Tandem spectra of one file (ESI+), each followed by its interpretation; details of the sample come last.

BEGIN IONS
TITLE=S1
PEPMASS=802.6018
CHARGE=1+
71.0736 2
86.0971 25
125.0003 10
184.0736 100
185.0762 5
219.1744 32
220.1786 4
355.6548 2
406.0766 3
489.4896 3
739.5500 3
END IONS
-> Probably PC 36:2;O, C44H84NO9P, as [M+H]+. This scan alone may not settle the call. Retention 7.5 min.
Fragment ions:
  m/z 86.0971 C5H12N+
  m/z 125.0003 C2H6O4P+
  m/z 184.0736 C5H15NO4P+
  m/z 219.1744 C15H23O+

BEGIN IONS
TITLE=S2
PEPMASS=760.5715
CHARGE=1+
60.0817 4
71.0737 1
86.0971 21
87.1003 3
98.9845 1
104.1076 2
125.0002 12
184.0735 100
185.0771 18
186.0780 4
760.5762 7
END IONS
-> Tentatively the lipid PC 34:2 (C42H80NO8P, [M+H]+). What was isolated is the M+2 isotope of that ion. Retention 7.6 min.

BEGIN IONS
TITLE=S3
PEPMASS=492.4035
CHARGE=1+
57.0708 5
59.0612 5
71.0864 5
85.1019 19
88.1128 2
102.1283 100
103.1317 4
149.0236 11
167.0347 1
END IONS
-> Tentative composition C30H54NO4+. Retention 9.3 min.
Fragment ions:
  m/z 57.0708 C4H9+
  m/z 71.0864 C5H11+
  m/z 85.1019 C6H13+
  m/z 149.0236 C8H5O3+

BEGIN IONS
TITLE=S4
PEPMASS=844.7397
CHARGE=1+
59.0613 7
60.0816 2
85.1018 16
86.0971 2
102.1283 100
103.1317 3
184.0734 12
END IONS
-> Tentative composition C53H98NO6+. Retention 11.6 min.
Fragment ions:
  m/z 85.1018 C6H13+
  m/z 102.1283 C6H16N+
  m/z 184.0734 C9H12O4+•

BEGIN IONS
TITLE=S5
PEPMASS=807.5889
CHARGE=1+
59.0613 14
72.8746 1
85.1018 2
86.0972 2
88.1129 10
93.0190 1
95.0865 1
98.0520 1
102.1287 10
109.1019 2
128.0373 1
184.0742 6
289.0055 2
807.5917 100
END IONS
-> Low-mass fragments fit 109.1019 C8H13+, 102.1287 C6H16N+, 95.0865 C7H11+, 88.1129 C5H14N+, 86.0972 C5H12N+, 85.1018 C6H13+, 59.0613 C2H7N2+. Retention 11.7 min.

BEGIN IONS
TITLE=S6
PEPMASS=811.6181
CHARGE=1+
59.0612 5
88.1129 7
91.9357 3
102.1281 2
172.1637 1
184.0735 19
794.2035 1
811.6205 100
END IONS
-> Low-mass fragments fit 102.1281 C6H16N+, 88.1129 C5H14N+, 59.0612 C2H7N2+. Retention 12.2 min.

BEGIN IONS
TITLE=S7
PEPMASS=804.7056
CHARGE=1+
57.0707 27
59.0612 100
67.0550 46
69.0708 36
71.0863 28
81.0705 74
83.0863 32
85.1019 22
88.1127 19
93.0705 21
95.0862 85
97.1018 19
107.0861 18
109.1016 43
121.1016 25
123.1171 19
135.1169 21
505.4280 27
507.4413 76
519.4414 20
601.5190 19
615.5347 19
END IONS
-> The ion is C50H94NO6+. Likely class: Glycerolipids. Retention 12.3 min.
Fragment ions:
  m/z 57.0707 C4H9+
  m/z 67.0550 C5H7+
  m/z 69.0708 C5H9+
  m/z 71.0863 C5H11+
  m/z 81.0705 C6H9+
  m/z 83.0863 C6H11+
  m/z 85.1019 C6H13+
  m/z 93.0705 C7H9+
  m/z 95.0862 C7H11+
  m/z 97.1018 C7H13+
  m/z 107.0861 C8H11+
  m/z 109.1016 C8H13+
  m/z 121.1016 C9H13+
  m/z 123.1171 C9H15+
  m/z 135.1169 C10H15+
  m/z 505.4280 C32H57O4+
  m/z 507.4413 C32H59O4+
  m/z 519.4414 C33H59O4+
  m/z 601.5190 C39H69O4+
  m/z 615.5347 C40H71O4+

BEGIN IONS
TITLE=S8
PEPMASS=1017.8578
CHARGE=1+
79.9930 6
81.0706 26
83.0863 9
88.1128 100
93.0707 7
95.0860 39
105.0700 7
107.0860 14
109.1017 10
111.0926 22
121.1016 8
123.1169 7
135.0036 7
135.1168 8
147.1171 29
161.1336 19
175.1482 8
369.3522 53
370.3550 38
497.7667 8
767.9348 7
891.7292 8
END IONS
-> Tentative composition C65H113N2O6+. This ion alone may not settle the call. Retention 12.9 min.
Fragment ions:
  m/z 81.0706 C6H9+
  m/z 83.0863 C6H11+
  m/z 88.1128 C5H14N+
  m/z 93.0707 C7H9+
  m/z 95.0860 C7H11+
  m/z 105.0700 C8H9+
  m/z 107.0860 C8H11+
  m/z 109.1017 C8H13+
  m/z 111.0926 C6H11N2+
  m/z 121.1016 C9H13+
  m/z 123.1169 C9H15+
  m/z 135.0036 C2H3N2O5+
  m/z 135.1168 C10H15+
  m/z 147.1171 C11H15+
  m/z 161.1336 C12H17+
  m/z 175.1482 C13H19+
  m/z 369.3522 C27H45+

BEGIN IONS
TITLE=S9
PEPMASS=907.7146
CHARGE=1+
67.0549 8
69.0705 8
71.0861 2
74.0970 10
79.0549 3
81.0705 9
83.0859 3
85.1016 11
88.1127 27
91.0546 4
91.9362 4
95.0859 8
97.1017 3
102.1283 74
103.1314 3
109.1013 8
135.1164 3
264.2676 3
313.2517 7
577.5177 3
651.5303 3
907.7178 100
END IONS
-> The ion is C56H100KO6+. This ion alone may not settle the call. Retention 12.9 min.

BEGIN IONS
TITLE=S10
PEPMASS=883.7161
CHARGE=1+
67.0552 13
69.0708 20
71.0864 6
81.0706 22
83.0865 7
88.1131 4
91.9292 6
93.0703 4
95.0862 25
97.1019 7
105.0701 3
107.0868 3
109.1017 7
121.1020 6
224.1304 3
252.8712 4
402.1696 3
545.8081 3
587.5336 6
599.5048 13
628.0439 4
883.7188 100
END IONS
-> Tentative composition C54H100KO6+. Retention 13.2 min.
Fragment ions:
  m/z 67.0552 C5H7+
  m/z 69.0708 C5H9+
  m/z 71.0864 C5H11+
  m/z 81.0706 C6H9+
  m/z 83.0865 C6H11+
  m/z 93.0703 C7H9+
  m/z 95.0862 C7H11+
  m/z 97.1019 C7H13+
  m/z 105.0701 C8H9+
  m/z 107.0868 C8H11+
  m/z 109.1017 C8H13+
  m/z 121.1020 C9H13+
  m/z 599.5048 C39H67O4+
  m/z 883.7188 C54H100KO6+ (precursor)

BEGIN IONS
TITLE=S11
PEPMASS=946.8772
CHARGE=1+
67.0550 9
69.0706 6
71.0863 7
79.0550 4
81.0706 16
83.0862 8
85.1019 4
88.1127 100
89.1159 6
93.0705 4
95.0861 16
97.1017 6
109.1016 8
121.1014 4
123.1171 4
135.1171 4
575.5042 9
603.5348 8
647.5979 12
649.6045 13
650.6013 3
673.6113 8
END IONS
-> The ion is C60H116NO6+. Likely class: Glycerolipids. This scan alone may not settle the call. Retention 13.9 min.
Fragment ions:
  m/z 67.0550 C5H7+
  m/z 69.0706 C5H9+
  m/z 71.0863 C5H11+
  m/z 81.0706 C6H9+
  m/z 83.0862 C6H11+
  m/z 85.1019 C6H13+
  m/z 93.0705 C7H9+
  m/z 95.0861 C7H11+
  m/z 97.1017 C7H13+
  m/z 109.1016 C8H13+
  m/z 121.1014 C9H13+
  m/z 123.1171 C9H15+
  m/z 135.1171 C10H15+
  m/z 575.5042 C37H67O4+
  m/z 603.5348 C39H71O4+
  m/z 647.5979 C42H79O4+
  m/z 673.6113 C44H81O4+

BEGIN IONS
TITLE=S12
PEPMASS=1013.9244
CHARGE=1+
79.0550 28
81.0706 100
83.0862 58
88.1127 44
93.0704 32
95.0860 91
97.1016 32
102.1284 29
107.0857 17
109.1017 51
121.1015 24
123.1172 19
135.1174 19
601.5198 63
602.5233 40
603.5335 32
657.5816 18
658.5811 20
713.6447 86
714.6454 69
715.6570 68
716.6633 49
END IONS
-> Tentative composition C64H121N2O6+. This ion alone may not settle the call. Retention 13.9 min.
Fragment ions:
  m/z 79.0550 C6H7+
  m/z 81.0706 C6H9+
  m/z 83.0862 C6H11+
  m/z 88.1127 C5H14N+
  m/z 93.0704 C7H9+
  m/z 95.0860 C7H11+
  m/z 97.1016 C7H13+
  m/z 102.1284 C6H16N+
  m/z 107.0857 C8H11+
  m/z 109.1017 C8H13+
  m/z 121.1015 C9H13+
  m/z 123.1172 C9H15+
  m/z 135.1174 C10H15+
  m/z 658.5811 C42H76NO4+
  m/z 714.6454 C46H84NO4+
  m/z 715.6570 C42H87N2O6+

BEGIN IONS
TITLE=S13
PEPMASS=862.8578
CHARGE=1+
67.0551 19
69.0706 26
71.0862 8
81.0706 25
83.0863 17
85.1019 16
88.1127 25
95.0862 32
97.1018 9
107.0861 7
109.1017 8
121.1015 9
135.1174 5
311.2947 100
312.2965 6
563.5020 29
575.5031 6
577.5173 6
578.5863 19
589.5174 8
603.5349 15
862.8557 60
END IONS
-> Tentative composition C56H112NO4+. Retention 14.2 min.
Fragment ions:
  m/z 67.0551 C5H7+
  m/z 69.0706 C5H9+
  m/z 71.0862 C5H11+
  m/z 81.0706 C6H9+
  m/z 83.0863 C6H11+
  m/z 85.1019 C6H13+
  m/z 95.0862 C7H11+
  m/z 97.1018 C7H13+
  m/z 107.0861 C8H11+
  m/z 109.1017 C8H13+
  m/z 121.1015 C9H13+
  m/z 135.1174 C10H15+
  m/z 311.2947 C20H39O2+
  m/z 578.5863 C38H76NO2+
  m/z 862.8557 C56H112NO4+ (precursor)

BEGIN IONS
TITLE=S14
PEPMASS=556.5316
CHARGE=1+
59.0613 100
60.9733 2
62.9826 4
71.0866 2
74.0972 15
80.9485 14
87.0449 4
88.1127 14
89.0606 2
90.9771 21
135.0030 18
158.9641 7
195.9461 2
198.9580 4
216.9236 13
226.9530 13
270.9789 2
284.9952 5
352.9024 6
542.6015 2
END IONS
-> Low-mass fragments fit 88.1127 C5H14N+, 74.0972 C4H12N+, 59.0613 C2H7N2+. Retention 16.5 min.

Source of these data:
Organism: Homo sapiens
Sample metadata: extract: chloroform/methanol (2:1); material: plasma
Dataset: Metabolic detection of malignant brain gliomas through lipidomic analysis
